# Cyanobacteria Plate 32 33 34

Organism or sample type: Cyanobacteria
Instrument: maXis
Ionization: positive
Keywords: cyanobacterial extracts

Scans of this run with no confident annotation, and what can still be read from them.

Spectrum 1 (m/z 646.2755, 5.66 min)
(380.2542 12.7); (478.2363 14.2); (493.2607 65.9); (494.2645 34.0); (507.2765 21.7)
(508.2785 13.0); (512.2411 12.3); (534.2615 17.0); (551.2621 21.9); (552.2681 15.0)
(557.2398 12.6); (565.2792 44.5); (566.2887 100.0); (567.2896 29.1); (568.2995 12.1) "C30H39N7NaO3+ (CH2O2S lost)"
(643.2396 34.7); (644.2500 23.2); (646.2786 70.3) "precursor"
Annotation: Ion formula probably C31H41N7NaO5S+.

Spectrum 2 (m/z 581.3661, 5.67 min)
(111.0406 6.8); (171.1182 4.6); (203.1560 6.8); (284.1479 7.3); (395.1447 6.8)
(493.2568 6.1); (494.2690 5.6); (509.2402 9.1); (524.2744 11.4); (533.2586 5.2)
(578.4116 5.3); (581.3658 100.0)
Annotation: Ion formula probably C30H54NaO9+. This ion alone may not settle the call.

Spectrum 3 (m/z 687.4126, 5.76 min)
(95.0854 7.0) "C7H11+"; (109.0660 4.4); (133.1002 4.6) "C10H13+"; (134.0963 8.3) "C9H12N+"; (135.1159 5.8) "C10H15+"
(137.1321 29.2) "C10H17+"; (151.1490 4.2) "C11H19+"; (161.1323 24.5) "C12H17+"; (179.1432 31.0) "C12H19O+"; (246.1125 12.9) "C14H16NO3+"
(247.1133 3.7); (312.2335 20.7) "C21H30NO+"; (340.2273 100.0) "C22H30NO2+"; (341.2300 20.6); (411.2617 5.1)
(496.3164 27.8) "C29H42N3O4+"; (497.3196 13.2); (687.4117 59.4) "precursor"
Annotation: Likely formula C40H54N4O6 ([M+H]+, ion C40H55N4O6+). Likely class: Carboxylic acids and derivatives.

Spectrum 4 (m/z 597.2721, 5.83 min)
(481.2252 4.3) "C29H29N4O3+"; (495.2398 13.0) "C30H31N4O3+"; (496.2440 8.9); (508.2406 3.3) "C28H34N3O6+ (C6H3N lost)"; (509.2178 8.2) "C30H29N4O4+ (C4H8O2 lost)"
(511.2279 2.3); (523.2328 2.6) "C31H31N4O4+ (C3H6O2 lost)"; (524.2418 6.5) "C33H34NO5+ (CH3N3O lost)"; (525.2480 3.8) "C31H33N4O4+ (C3H4O2 lost)"; (553.2446 12.8) "C32H33N4O5+ (C2H4O lost)"
(554.2501 8.6); (555.2524 2.6); (568.2686 4.0) "C33H36N4O5+•"; (569.2722 3.0) "C33H37N4O5+ (CO lost)"; (582.2504 21.2) "C33H34N4O6+•"
(583.2504 7.3); (584.2582 2.6); (597.2723 100.0) "precursor"
Annotation: Likely formula C34H36N4O6 ([M+H]+, ion C34H37N4O6+).

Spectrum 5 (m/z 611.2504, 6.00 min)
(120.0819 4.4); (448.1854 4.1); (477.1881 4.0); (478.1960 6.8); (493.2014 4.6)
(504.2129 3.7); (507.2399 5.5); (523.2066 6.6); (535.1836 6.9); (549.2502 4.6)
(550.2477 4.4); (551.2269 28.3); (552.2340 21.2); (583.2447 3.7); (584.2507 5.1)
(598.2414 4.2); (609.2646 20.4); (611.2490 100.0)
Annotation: Mass differences fit C2H4O2 to 551.2269.

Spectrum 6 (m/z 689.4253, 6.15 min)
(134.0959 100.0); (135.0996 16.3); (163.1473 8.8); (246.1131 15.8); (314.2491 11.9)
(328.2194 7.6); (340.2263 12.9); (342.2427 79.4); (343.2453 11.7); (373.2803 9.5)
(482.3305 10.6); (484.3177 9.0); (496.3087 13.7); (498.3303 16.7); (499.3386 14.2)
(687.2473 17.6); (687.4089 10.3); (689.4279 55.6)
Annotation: Low-mass fragments fit 163.1473 C12H19+, 134.0959 C9H12N+.

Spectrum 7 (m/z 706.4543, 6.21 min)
(134.0976 75.0); (135.1001 8.1); (140.0711 2.4); (163.1481 6.6) "C12H19+"; (164.1072 2.4)
(209.1280 4.3) "C11H17N2O2+"; (294.1818 5.3) "C15H24N3O3+"; (314.2487 4.0) "C21H32NO+"; (342.2444 100.0) "C22H32NO2+"; (343.2470 19.9)
(344.2495 2.6); (413.2801 5.7) "C25H37N2O3+"; (498.3350 65.4); (499.3369 22.9); (500.3392 3.3)
(689.4301 40.8) "C40H57N4O6+ (NH3 lost)"; (690.4321 19.5); (691.4354 4.2)
Annotation: Likely formula C40H59N5O6 ([M+H]+, ion C40H60N5O6+). Likely class: Carboxylic acids and derivatives.

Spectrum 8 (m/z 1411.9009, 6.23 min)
(134.0955 4.1) "C9H12N+"; (209.1278 2.5); (294.1813 9.4) "C15H24N3O3+"; (314.2490 3.2); (342.2440 84.1)
(343.2470 16.3); (344.2503 2.6); (413.2788 8.5); (498.3340 100.0); (499.3353 36.3)
(500.3393 5.4); (689.4285 78.9); (690.4312 32.4); (691.4330 5.7); (706.4524 13.6)
(707.4573 6.3)
Annotation: Likely formula C40H59N5O6 ([2M+H]+, ion C80H119N10O12+). Likely class: Carboxylic acids and derivatives. This ion alone may not settle the call.

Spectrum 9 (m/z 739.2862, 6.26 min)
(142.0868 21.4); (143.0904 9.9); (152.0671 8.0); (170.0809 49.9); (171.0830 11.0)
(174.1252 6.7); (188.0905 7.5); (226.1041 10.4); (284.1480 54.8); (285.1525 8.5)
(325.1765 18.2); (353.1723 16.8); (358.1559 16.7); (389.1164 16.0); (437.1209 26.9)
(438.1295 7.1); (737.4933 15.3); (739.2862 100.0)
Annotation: Low-mass fragments fit 142.0868 C7H12NO2+.

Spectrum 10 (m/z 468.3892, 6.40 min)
(121.0625 2.5); (133.0858 12.2); (151.0962 2.2); (177.1128 7.1); (178.1168 3.3)
(179.1216 2.2); (203.1563 4.5); (221.1341 3.3); (239.1481 6.3) "C10H23O6+"; (283.1761 100.0) "C12H27O7+"
(284.1778 21.7); (285.1789 5.5); (451.3668 7.1); (452.3628 4.1); (466.2986 2.4)
(468.3906 10.5) "precursor"
Annotation: Likely formula C24H50O7 ([M+NH4]+, ion C24H54NO7+). A better scan would help confirm this.
Structure candidates for C24H50O7 [M+NH4]+, most likely first: Hexaethylene glycol monododecyl ether, CCCCCCCCCCCCOCCOCCOCCOCCOCCOCCO, p=0.41 | CCCCCCCCCCC(C)OCCOCCOCCOCCOCCOCCO (in silico), p=0.04 | CCCCCCCC(CCCC)OCCOCCOCCOCCOCCOCCO, p=0.03 | something else, p=0.52

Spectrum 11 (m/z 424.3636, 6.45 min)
(133.0856 12.6); (151.0958 3.0); (177.1120 5.3); (178.1158 2.8); (195.1198 4.3)
(239.1494 100.0) "C10H23O6+"; (240.1518 19.2); (241.1521 3.6); (324.3233 7.4); (407.3343 10.5) "C22H47O6+ (NH3 lost)"
(408.3393 2.4); (424.3674 3.7) "precursor"
Annotation: [M+NH4]+ of C22H46O6; probably Laureth-5, CCCCCCCCCCCCOCCOCCOCCOCCOCCO or a near isomer.
Structure candidates for C22H46O6 [M+NH4]+, most likely first: Laureth-5, CCCCCCCCCCCCOCCOCCOCCOCCOCCO, p=0.42 | CCCCCCCCCCC(C)OCCOCCOCCOCCOCCO, p=0.19 | something else, p=0.39

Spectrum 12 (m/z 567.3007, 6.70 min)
(407.2232 5.9); (421.2396 37.6) "C28H29N4+"; (422.2434 16.8); (423.2463 3.1); (435.2536 3.7) "C29H31N4+"
(436.2595 3.3) "C26H34N3O3+"; (465.2278 7.2) "C29H29N4O2+"; (466.2325 2.3); (476.2570 3.0); (479.2448 31.8) "C30H31N4O2+ (C4H8O2 lost)"
(480.2468 8.8); (493.2601 3.8) "C31H33N4O2+ (C3H6O2 lost)"; (494.2680 31.2) "C33H36NO3+ (CH3N3O lost)"; (495.2705 12.3); (507.2742 3.0) "C32H35N4O2+ (C2H4O2 lost)"
(538.2575 5.2) "C32H34N4O4+•"; (539.2614 2.2); (567.3002 100.0) "precursor"
Annotation: Likely formula C34H38N4O4 ([M+H]+, ion C34H39N4O4+). Likely class: Tetrapyrroles and derivatives.

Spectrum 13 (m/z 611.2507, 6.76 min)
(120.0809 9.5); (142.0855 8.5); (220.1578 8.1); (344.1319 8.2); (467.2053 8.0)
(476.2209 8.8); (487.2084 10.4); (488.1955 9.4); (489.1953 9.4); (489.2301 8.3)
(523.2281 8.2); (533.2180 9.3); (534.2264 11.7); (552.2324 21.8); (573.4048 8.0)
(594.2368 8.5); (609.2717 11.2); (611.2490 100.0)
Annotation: Low-mass fragments fit 120.0809 C8H10N+.

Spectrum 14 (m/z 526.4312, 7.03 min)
(133.0858 11.6); (145.1024 2.2); (177.1116 7.0); (203.1564 3.6); (221.1349 5.1)
(249.1426 2.0); (283.1778 4.5); (327.2021 100.0) "C14H31O8+"; (328.2041 11.3); (329.2085 6.6)
(509.4040 3.5); (526.4302 24.3) "precursor"
Annotation: Likely formula C27H56O8 ([M+NH4]+, ion C27H60NO8+). A better scan would help confirm this.
Structure candidates for C27H56O8 [M+NH4]+, most likely first: CCCCCCCCCCCCCOCCOCCOCCOCCOCCOCCOCCO, p=0.15 | CCCCCCCCCCCC(C)OCCOCCOCCOCCOCCOCCOCCO (in silico), p=0.08 | something else, p=0.77

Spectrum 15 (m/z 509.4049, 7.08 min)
(133.0856 26.5); (134.0893 5.3); (177.1119 30.9); (178.1179 2.9); (186.1255 3.0)
(203.1579 2.3); (221.1398 7.8); (222.1437 3.3); (229.1332 4.1); (239.1499 4.2) "C10H23O6+"
(265.1659 4.5) "C12H25O6+"; (283.1751 6.7) "C12H27O7+"; (327.2014 100.0) "C14H31O8+"; (328.2062 15.1); (329.2063 3.2)
(507.3021 7.8)
Annotation: Likely formula C27H56O8 ([M+H]+, ion C27H57O8+).
Structure candidates for C27H56O8 [M+H]+, most likely first: CCCCC(CCCC)(CCCC)OCCOCCOCCOCCOCCOCCOCCO, p=0.10 | CCCCCCCCCCCC(C)OCCOCCOCCOCCOCCOCCOCCO (in silico), p=0.08 | CCCCCCCC(CCCCC)OCCOCCOCCOCCOCCOCCOCCO, p=0.06 | something else, p=0.76

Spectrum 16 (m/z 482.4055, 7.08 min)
(133.0871 9.1); (177.1115 10.3); (221.1384 2.4); (239.1518 2.5); (283.1763 100.0) "C12H27O7+"
(284.1785 12.0); (285.1797 3.1); (465.3789 5.4) "C25H53O7+ (NH3 lost)"; (466.3864 2.7); (480.3229 2.1)
(482.4062 10.8) "precursor"
Annotation: Likely formula C25H52O7 ([M+NH4]+, ion C25H56NO7+).
Structure candidates for C25H52O7 [M+NH4]+, most likely first: CCCCCCCCCCCCCOCCOCCOCCOCCOCCOCCO, p=0.24 | CCCCCCCCCCCC(C)OCCOCCOCCOCCOCCOCCO (in silico), p=0.08 | something else, p=0.68

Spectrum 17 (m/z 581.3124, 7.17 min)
(120.0838 12.0); (121.0632 7.4) "C6H7N3+•"; (142.0863 12.5) "C7H12NO2+"; (170.0805 9.5) "C8H12NO3+"; (171.0810 7.1) "C12H11O+"
(219.1512 14.2); (284.1452 6.1); (421.2448 11.9); (422.2316 10.5) "C26H32NO4+"; (493.2480 11.3) "C32H33N2O3+ (C3H8N2O lost)"
(494.2658 16.8) "C33H36NO3+ (C2H5N3O lost)"; (537.2645 6.4) "C33H35N3O4+•"; (538.2621 8.3); (553.2770 12.1) "C33H37N4O4+ (C2H4 lost)"; (562.7981 6.9)
(579.2563 6.1); (579.2971 9.3); (581.3112 100.0) "precursor"
Annotation: Likely formula C35H40N4O4 ([M+H]+, ion C35H41N4O4+). A better scan would help confirm this.

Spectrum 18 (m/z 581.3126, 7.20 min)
(120.0804 4.6) "C8H10N+"; (170.0814 3.5) "C8H12NO3+"; (203.1497 5.5) "C8H19N4O2+"; (407.2256 4.4) "C27H27N4+"; (421.2390 10.3)
(422.2451 4.0); (435.2560 3.1) "C29H31N4+"; (493.2615 5.3) "C31H33N4O2+ (C4H8O2 lost)"; (494.2657 9.3) "C33H36NO3+ (C2H5N3O lost)"; (495.2751 5.2) "C31H35N4O2+ (C4H6O2 lost)"
(507.2735 3.4) "C32H35N4O2+ (C3H6O2 lost)"; (508.2874 2.7) "C34H38NO3+ (CH3N3O lost)"; (553.2755 7.5); (554.2865 2.9) "C33H38N4O4+•"; (563.3000 6.6) "C35H39N4O3+ (H2O lost)"
(568.2955 2.6); (572.3129 4.1); (581.3124 100.0) "precursor"
Annotation: Likely formula C35H40N4O4 ([M+H]+, ion C35H41N4O4+). A better scan would help confirm this.

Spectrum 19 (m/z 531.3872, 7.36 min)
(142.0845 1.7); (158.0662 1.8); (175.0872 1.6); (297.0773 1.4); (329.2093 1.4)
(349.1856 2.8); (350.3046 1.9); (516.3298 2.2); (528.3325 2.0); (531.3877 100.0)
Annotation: Ion formula probably C27H56NaO8+. This ion alone may not settle the call.

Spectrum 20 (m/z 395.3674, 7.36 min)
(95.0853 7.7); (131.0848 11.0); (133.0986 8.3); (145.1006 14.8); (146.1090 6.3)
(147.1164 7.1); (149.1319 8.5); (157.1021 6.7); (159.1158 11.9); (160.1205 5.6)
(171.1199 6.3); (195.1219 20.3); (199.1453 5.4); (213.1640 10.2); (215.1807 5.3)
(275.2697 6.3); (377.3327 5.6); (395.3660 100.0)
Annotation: Ion formula probably C29H47+.

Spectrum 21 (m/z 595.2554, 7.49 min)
(142.0837 16.1); (183.0997 6.1) "C8H13N3O2+•"; (395.3283 10.8); (434.2057 5.7) "C25H28N3O4+"; (435.2169 9.3)
(461.2071 5.8) "C27H29N2O5+"; (462.1994 5.8); (463.2132 8.7) "C29H27N4O2+"; (495.2269 5.7); (507.1991 5.1) "C30H27N4O4+ (C4H8O2 lost)"
(507.2428 8.3) "C33H33NO4+•"; (509.2543 6.0) "C31H33N4O3+ (C3H2O3 lost)"; (535.2329 39.2) "C32H31N4O4+ (C2H4O2 lost)"; (536.2351 5.0); (537.2259 5.2)
(541.2734 5.1); (568.2655 6.3); (595.2574 100.0) "precursor"
Annotation: Ion formula probably C34H35N4O6+.
Structure candidates for C34H34N4O6 [M+H]+, most likely first: C=CC1=C(C)C(=O)N2CCc3c([nH]c(C=c4[nH]c5c(c4CCC(=O)O)CCC4=C(CC)C(=O)N=C4C=5)c3CCC(=O)O)C=C12, p=0.10 | C=C(O)c1c(C)c2[nH]c1=CC1=C(C)C(=C(C)O)C(=N1)C=C1N=C(C=C3N=C(C=2)C(C)=C3CCC(=O)O)C(CCC(=O)O)=C1C, p=0.07 | something else, p=0.83

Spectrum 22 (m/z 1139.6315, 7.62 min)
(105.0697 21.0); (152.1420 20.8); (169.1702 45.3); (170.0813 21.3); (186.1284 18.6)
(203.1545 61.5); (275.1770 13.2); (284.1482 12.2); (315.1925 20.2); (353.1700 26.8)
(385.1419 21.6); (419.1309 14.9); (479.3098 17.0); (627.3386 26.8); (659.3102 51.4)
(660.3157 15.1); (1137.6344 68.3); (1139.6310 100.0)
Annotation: Low-mass fragments fit 169.1702 C10H21N2+, 105.0697 C8H9+.

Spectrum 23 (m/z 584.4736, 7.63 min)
(105.0699 7.6) "C8H9+"; (120.0808 18.2); (133.0858 21.1) "C6H13O3+"; (142.0863 23.7); (170.0831 17.3)
(177.1126 16.4) "C8H17O4+"; (203.1546 26.8); (371.2274 100.0) "C16H35O9+"; (372.2319 20.5); (373.2337 6.5)
(433.7161 6.6); (449.7345 5.9); (567.4493 8.0) "C30H63O9+ (NH3 lost)"; (570.3008 12.2); (570.7955 10.3)
(571.3023 6.9); (582.3098 6.4); (584.4744 74.0) "precursor"
Annotation: Ion formula probably C30H66NO9+.

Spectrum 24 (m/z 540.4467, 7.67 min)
(126.0927 3.0); (133.0853 17.8); (177.1119 8.5); (221.1396 4.7); (265.1668 2.6)
(283.1743 5.0) "C12H27O7+"; (327.2018 100.0) "C14H31O8+"; (328.2058 22.6); (329.2026 4.2); (449.2337 2.6)
(509.2480 2.3); (523.4212 3.8); (524.4241 6.4); (537.2510 2.6); (540.4480 30.0) "precursor"
Annotation: Likely formula C28H58O8 ([M+NH4]+, ion C28H62NO8+).
Structure candidates for C28H58O8 [M+NH4]+, most likely first: CCCCCCCCCCCCCCOCCOCCOCCOCCOCCOCCOCCO, p=0.10 | CCCCCCCCCCCCC(C)OCCOCCOCCOCCOCCOCCOCCO (in silico), p=0.04 | something else, p=0.86

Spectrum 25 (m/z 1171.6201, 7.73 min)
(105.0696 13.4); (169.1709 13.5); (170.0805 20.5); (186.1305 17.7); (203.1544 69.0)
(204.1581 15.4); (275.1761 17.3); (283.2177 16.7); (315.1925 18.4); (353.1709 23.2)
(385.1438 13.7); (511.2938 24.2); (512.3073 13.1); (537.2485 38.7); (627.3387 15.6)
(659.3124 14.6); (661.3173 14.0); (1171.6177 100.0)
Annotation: Low-mass fragments fit 169.1709 C10H21N2+, 105.0696 C8H9+.
